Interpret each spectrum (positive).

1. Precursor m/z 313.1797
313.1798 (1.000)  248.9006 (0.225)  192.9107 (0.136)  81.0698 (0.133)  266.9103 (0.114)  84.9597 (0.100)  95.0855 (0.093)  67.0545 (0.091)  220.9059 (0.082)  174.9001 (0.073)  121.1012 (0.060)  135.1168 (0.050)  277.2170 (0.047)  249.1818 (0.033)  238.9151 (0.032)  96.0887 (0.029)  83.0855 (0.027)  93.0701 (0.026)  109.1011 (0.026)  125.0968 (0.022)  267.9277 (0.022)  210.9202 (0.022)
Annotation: Best ion formula, uncertain: C20H25O3+. This scan alone may not settle the call. Retention 5.6 min.

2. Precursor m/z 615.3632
208.0607 (1.000)(C10H10NO4+)  162.0548 (0.637)(C9H8NO2+)  190.0501 (0.397)(C10H8NO3+)  355.2628 (0.284)(C24H35O2+)  140.0682 (0.105)  476.3458 (0.066)  209.0641 (0.060)  396.2161 (0.055)(C24H30NO4+)  158.8688 (0.052)  264.9247 (0.049)  97.0206 (0.048)  89.9751 (0.044)
Annotation: Best ion formula, uncertain: C34H51N2O8+. Likely class: Steroids and steroid derivatives. Retention 5.6 min.

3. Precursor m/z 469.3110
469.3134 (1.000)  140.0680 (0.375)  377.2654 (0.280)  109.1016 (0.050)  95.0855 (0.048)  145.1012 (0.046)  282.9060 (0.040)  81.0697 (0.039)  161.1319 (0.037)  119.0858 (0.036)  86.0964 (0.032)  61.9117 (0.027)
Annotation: Best ion formula, uncertain: C22H47NO7P+. What was isolated is the M+1 isotope of that ion. Retention 5.6 min.

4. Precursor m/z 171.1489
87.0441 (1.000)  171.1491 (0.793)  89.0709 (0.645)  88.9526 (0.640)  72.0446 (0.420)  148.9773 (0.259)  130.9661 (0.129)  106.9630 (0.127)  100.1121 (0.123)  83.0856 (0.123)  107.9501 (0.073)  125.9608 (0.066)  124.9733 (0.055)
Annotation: Likely formula C9H18N2O ([M+H]+, ion C9H19N2O+). Much of the strong signal is not assigned to this ion. Retention 5.7 min.

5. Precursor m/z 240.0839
172.0967 (1.000)(C8H14NO3+ loss of CHNaO2)  87.0440 (0.627)(C4H7O2+ loss of C5H8NNaO3)  158.0811 (0.268)(C7H12NO3+ loss of C2H3NaO2)  240.0841 (0.163)(precursor)  89.0598 (0.038)  218.0077 (0.038)
Annotation: Best ion formula, uncertain: C9H15NNaO5+. Another ion of the same compound would help confirm this. Retention 5.7 min.

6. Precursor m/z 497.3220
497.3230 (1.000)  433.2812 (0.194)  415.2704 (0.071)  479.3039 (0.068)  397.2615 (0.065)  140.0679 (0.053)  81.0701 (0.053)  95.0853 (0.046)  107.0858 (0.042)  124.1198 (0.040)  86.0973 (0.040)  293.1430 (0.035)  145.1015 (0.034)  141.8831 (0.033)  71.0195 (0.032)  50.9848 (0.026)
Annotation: By mass alone: 145.1015 C11H13+, 107.0858 C8H11+, 95.0853 C7H11+, 86.0973 C5H12N+, 81.0701 C6H9+. Often a marker: 86.0973 (leucine or isoleucine immonium); isomers are possible. Formula: undetermined. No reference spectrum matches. Retention 5.7 min.

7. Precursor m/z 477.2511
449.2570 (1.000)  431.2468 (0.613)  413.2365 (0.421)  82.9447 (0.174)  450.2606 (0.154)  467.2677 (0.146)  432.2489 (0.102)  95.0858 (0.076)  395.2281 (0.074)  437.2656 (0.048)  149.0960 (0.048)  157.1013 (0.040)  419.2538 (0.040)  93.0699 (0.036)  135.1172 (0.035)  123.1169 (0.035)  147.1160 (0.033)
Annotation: Mass differences fit CO to 449.2570, CH2O2 to 431.2468, CH2O2 + H2O to 413.2365. By mass alone: 95.0858 C7H11+. Formula: undetermined. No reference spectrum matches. Retention 5.7 min.

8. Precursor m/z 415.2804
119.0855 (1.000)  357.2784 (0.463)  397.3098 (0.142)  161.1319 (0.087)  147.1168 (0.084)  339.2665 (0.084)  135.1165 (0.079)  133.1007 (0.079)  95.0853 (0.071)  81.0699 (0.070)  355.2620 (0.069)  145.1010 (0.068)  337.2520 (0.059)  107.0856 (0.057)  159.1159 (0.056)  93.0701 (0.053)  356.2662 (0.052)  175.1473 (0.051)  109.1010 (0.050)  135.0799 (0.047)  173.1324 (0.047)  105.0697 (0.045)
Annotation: By mass alone: 161.1319 C12H17+, 159.1159 C12H15+, 147.1168 C11H15+, 145.1010 C11H13+, 135.1165 C10H15+, 133.1007 C10H13+, 119.0855 C9H11+, 107.0856 C8H11+, 95.0853 C7H11+, 93.0701 C7H9+, 81.0699 C6H9+. Ranked ion formulas (unconfirmed): C24H40NaO4+ (91% of fragment height). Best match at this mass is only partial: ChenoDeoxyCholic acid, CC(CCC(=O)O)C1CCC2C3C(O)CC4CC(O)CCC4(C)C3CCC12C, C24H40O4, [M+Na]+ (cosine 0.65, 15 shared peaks). Retention 5.8 min.

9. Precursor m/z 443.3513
149.0961 (1.000)(C10H13O+)  177.1634 (0.519)(C13H21+)  119.0858 (0.438)(C9H11+)  175.1483 (0.415)(C13H19+)  147.1168 (0.408)(C11H15+)  133.1012 (0.377)(C10H13+)  121.1013 (0.351)(C9H13+)  109.1012 (0.332)(C8H13+)  95.0856 (0.322)(C7H11+)  107.0855 (0.321)(C8H11+)  189.1642 (0.298)(C14H21+)  173.1327 (0.270)(C13H17+)  159.1170 (0.263)(C12H15+)  161.1329 (0.261)(C12H17+)  217.1590 (0.260)(C15H21O+)  201.1642 (0.253)(C15H21+)  135.1169 (0.246)(C10H15+)  149.1329 (0.229)(C11H17+)  187.1469 (0.218)  232.9280 (0.144)  163.1482 (0.143)(C12H19+)  231.1736 (0.141)(C16H23O+)
Annotation: Likely formula C29H46O3 ([M+H]+, ion C29H47O3+). Retention 5.8 min.

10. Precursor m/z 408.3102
355.2632 (1.000)(C24H35O2+ loss of 2 H2O + NH3)  337.2522 (0.500)(C24H33O+ loss of H9NO3)  373.2731 (0.355)(C24H37O3+ loss of H2O + NH3)  356.2673 (0.117)  319.2423 (0.111)(C24H31+ loss of H11NO4)  213.1648 (0.078)(C16H21+ loss of C8H21NO4)  408.3101 (0.078)(precursor)  90.9765 (0.062)  135.1166 (0.056)(C10H15+)  159.1167 (0.056)(C12H15+)  338.2548 (0.051)  147.1165 (0.044)(C11H15+)  145.1011 (0.044)(C11H13+)  107.0853 (0.044)(C8H11+)  227.1794 (0.044)  81.0699 (0.042)(C6H9+)
Annotation: Tentatively 7alpha-hydroxy-3-oxo-5beta-cholan-24-oate, CC(CCC(=O)O)C1CCC2C3C(O)CC4CC(=O)CCC4(C)C3CCC12C or a related isomer (C24H38O4, [M+NH4]+). Likely class: Steroids and steroid derivatives. Retention 5.8 min.
Ranked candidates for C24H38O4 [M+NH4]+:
- Apocholic acid, CC(CCC(=O)O)C1CCC2=C3CCC4CC(O)CCC4(C)C3CC(O)C21C, p=0.30
- 7alpha-hydroxy-3-oxo-5beta-cholan-24-oate, CC(CCC(=O)O)C1CCC2C3C(O)CC4CC(=O)CCC4(C)C3CCC12C, p=0.12
- not listed, p=0.58

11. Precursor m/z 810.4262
191.1794 (1.000)(C14H23+)  205.1953 (0.842)(C15H25+)  203.1789 (0.751)(C15H23+)  201.1642 (0.736)(C15H21+)  439.3576 (0.671)(C30H47O2+)  247.1688 (0.591)(C16H23O2+)  149.1324 (0.525)(C11H17+)  189.1635 (0.437)(C14H21+)  95.0854 (0.398)(C7H11+)  109.1011 (0.365)(C8H13+)  135.1165 (0.338)(C10H15+)  121.1011 (0.330)(C9H13+)  123.1166 (0.291)(C9H15+)  215.1795 (0.282)(C16H23+)  119.0852 (0.232)(C9H11+)  217.1951 (0.226)(C16H25+)  137.1324 (0.219)(C10H17+)  81.0698 (0.137)(C6H9+)  133.1009 (0.121)(C10H13+)  393.3501 (0.095)(C29H45+)  107.0852 (0.091)(C8H11+)  161.1324 (0.088)(C12H17+)
Annotation: Likely formula C41H60O15 ([M+NH4]+, ion C41H64NO15+). Retention 5.8 min.
Ranked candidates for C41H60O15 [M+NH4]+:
- Betavulgaroside II, CC1(C)CCC2(C(=O)O)CCC3(C)C(=CCC4C5(C)CCC(OC6OC(C(=O)O)C7OC(O)(C(=O)O)C(OCC(=O)O)OC7C6O)C(C)(C)C5CCC43C)C2C1, p=0.19
- CC1(C)CCC2(C(=O)OC3OC(C(=O)O)C(O)C(O)C3O)CCC3(C)C(=CCC4C5(C)CCC(OC6OC(C(=O)O)C(=O)OC6O)C(C)(C)C5CCC43C)C2C1 (in silico), p=0.04
- not listed, p=0.77

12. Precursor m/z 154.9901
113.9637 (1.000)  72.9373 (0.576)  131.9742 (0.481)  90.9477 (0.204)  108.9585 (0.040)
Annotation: Likely inorganic or metal-containing ion. Retention 5.8 min.

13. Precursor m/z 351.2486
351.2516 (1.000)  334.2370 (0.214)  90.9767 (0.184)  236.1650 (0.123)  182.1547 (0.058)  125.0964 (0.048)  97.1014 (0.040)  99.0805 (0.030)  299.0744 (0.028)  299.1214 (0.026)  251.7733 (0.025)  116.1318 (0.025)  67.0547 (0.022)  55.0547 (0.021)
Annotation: By mass alone: 125.0964 C8H13O+, 97.1014 C7H13+, 67.0547 C5H7+, 55.0547 C4H7+. Formula: undetermined. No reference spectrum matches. Retention 5.9 min.

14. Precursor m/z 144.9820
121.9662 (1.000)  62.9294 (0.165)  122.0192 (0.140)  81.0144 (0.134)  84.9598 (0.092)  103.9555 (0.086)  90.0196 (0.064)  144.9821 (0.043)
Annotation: Likely inorganic or metal-containing ion. Retention 5.9 min.

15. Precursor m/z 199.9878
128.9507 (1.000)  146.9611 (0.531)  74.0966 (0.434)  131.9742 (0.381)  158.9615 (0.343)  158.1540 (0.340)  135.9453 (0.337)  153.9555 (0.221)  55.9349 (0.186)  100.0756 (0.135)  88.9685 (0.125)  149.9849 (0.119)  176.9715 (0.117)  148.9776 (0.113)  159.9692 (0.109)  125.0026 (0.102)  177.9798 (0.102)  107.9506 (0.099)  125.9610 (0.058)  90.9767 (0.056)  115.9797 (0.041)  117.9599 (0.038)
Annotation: Likely inorganic or metal-containing ion. Retention 5.9 min.

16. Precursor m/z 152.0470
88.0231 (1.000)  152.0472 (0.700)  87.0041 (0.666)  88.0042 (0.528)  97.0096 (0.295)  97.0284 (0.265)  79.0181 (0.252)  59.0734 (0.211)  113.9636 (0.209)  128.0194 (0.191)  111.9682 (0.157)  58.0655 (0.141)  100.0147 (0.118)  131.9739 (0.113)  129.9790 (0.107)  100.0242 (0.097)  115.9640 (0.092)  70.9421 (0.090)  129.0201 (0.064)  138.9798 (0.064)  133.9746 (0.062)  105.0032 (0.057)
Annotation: By mass alone: 79.0181 C5H3O+, 58.0655 C3H8N+. Formula: undetermined. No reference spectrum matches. Retention 5.9 min.

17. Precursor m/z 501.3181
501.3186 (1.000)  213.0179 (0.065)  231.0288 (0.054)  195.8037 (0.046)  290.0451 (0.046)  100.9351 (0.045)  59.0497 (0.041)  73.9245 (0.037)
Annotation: Best ion formula, uncertain: C30H45O6+. This scan alone may not settle the call. Retention 5.9 min.

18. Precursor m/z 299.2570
95.0854 (1.000)(C7H11+)  81.0700 (0.957)(C6H9+)  71.0858 (0.772)(C5H11+)  57.0704 (0.714)(C4H9+)  83.0856 (0.611)(C6H11+)  69.0702 (0.574)(C5H9+)  97.1011 (0.550)(C7H13+)  109.1011 (0.460)(C8H13+ loss of C10H22O3)  123.1167 (0.449)(C9H15+ loss of C9H20O3)  141.1274 (0.415)(C9H17O+ loss of C9H18O2)  67.0546 (0.344)(C5H7+)  245.2273 (0.322)(C18H29+ loss of 3 H2O)  107.0854 (0.290)(C8H11+ loss of C10H24O3)  85.1012 (0.283)(C6H13+)  155.1430 (0.251)(C10H19O+ loss of C8H16O2)  119.0856 (0.225)(C9H11+ loss of C9H24O3)  55.0547 (0.213)(C4H7+)  111.1164 (0.212)(C8H15+ loss of C10H20O3)  137.1323 (0.209)(C10H17+ loss of C8H18O3)  135.1166 (0.196)(C10H15+ loss of C8H20O3)  263.2361 (0.196)(C18H31O+ loss of 2 H2O)  133.1013 (0.190)(C10H13+ loss of C8H22O3)
Annotation: Likely formula C18H34O3 ([M+H]+, ion C18H35O3+). Likely class: Fatty Acyls. Retention 6.0 min.
Ranked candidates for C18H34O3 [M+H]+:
- 9-Oxooctadecanoic acid, CCCCCCCCCC(=O)CCCCCCCC(=O)O, p=0.30
- 10-Oxooctadecanoic acid, CCCCCCCCC(=O)CCCCCCCCC(=O)O, p=0.05
- FA 18:1+1O, CCCCCCCCC1OC1CCCCCCCC(=O)O, p=0.04
- not listed, p=0.61

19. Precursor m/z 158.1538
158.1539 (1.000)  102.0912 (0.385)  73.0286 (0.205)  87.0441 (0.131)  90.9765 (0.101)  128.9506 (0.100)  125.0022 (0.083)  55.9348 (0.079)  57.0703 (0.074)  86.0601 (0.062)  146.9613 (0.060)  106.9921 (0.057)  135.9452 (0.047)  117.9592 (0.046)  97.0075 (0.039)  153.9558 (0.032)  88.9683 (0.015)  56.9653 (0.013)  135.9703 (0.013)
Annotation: Likely formula C9H19NO ([M+H]+, ion C9H20NO+). Retention 6.0 min.

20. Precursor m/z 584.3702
104.1069 (1.000)(C5H14NO+)  86.0963 (0.148)(C5H12N+)  203.1794 (0.132)(C15H23+)  201.1639 (0.124)(C15H21+)  184.0731 (0.122)(C5H15NO4P+)  191.1794 (0.054)(C14H23+)  189.1633 (0.047)(C14H21+)  144.0654 (0.045)(C6H10NO3+)  584.3737 (0.040)(precursor)  119.0853 (0.034)  204.1818 (0.033)  60.0811 (0.032)  124.9999 (0.031)
Annotation: Best ion formula, uncertain: C31H55NO7P+. Likely class: Glycerophospholipids. This scan alone may not settle the call. Retention 6.0 min.

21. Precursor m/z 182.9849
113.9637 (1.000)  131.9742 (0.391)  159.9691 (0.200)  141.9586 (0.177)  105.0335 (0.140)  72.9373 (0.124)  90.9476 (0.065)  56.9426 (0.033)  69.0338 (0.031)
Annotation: Likely inorganic or metal-containing ion. Retention 6.0 min.

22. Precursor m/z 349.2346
349.2350 (1.000)(precursor)  249.1847 (0.167)(C16H25O2+ loss of C3H9NaO2)  281.2100 (0.106)  121.1011 (0.054)(C9H13+)  282.2143 (0.051)  250.1877 (0.044)  93.0698 (0.035)(C7H9+)  82.9450 (0.020)  135.1167 (0.019)(C10H15+)  231.1745 (0.018)(C16H23O+ loss of C3H11NaO3)  107.0854 (0.015)(C8H11+)  313.2373 (0.015)(C18H33O4+ loss of CHNa)  213.1629 (0.015)(C16H21+ loss of C3H13NaO4)  151.1116 (0.014)(C10H15O+ loss of C9H19NaO3)  67.0546 (0.013)(C5H7+)  95.0854 (0.012)(C7H11+)  131.0852 (0.011)(C10H11+)  147.1164 (0.010)(C11H15+)  90.9764 (0.009)  274.8508 (0.009)  203.1793 (0.009)(C15H23+ loss of C4H11NaO4)  189.0729 (0.009)
Annotation: Best ion formula, uncertain: C19H34NaO4+. Another ion of the same compound would help confirm this. Retention 6.0 min.

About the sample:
Organism: Mus musculus
MS platform: Q Exactive
Preparation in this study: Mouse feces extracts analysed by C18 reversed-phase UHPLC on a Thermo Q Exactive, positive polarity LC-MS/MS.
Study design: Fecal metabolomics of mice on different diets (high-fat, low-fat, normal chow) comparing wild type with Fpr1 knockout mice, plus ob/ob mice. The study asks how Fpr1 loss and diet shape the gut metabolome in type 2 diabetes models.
Medium: normal chow diet
Material: feces
Genotype: Fpr1 knockout
Data set: SEED - Fpr1
MassIVE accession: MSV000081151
